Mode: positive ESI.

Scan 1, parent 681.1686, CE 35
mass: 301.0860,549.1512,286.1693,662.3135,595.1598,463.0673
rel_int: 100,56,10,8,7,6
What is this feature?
Ion formula probably C30H33O18+. A better scan would help confirm this. (p = 0.77). Observed at 54.2 min.
Ranked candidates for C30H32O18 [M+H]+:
  Chrysoeriol 7-O-(6''-malonyl-apiosyl-glucoside), COc1cc(-c2cc(=O)c3c(O)cc(OC4OC(COC(=O)CC(=O)O)C(O)C(O)C4OC4OCC(O)(CO)C4O)cc3o2)ccc1O (0.28)
  not listed (0.72)
Peak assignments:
  301.0860 C20H13O3+

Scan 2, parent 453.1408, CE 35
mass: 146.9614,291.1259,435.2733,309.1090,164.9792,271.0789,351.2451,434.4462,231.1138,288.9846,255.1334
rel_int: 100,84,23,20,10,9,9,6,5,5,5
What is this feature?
Candidate ion formulas, none certain: C16H32NaO9P2+ 0.58. Top candidate: [M+Na]+ of C16H32O9P2. Under C16H32NaO9P2+: peaks explained: 291.1259 C11H26NaO3P2+, 288.9846 C4H12NaO9P2+. Observed at 55.2 min.

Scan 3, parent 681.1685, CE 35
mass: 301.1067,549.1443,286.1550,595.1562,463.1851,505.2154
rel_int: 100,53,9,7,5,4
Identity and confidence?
Candidate ion formulas, none certain: C34H30N2NaO12+ 0.43. Observed at 54.6 min.

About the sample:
Listed for the study as a whole: Petroselinum crispum, blank sample
Acquired on: LTQ-FT (Thermo Fisher Scientific)
Run details: treatment: cultivation shelf grown; organism: Petroselinum crispum; cultivar: Paramount
Study: LC-MS analysis of parsley
Repository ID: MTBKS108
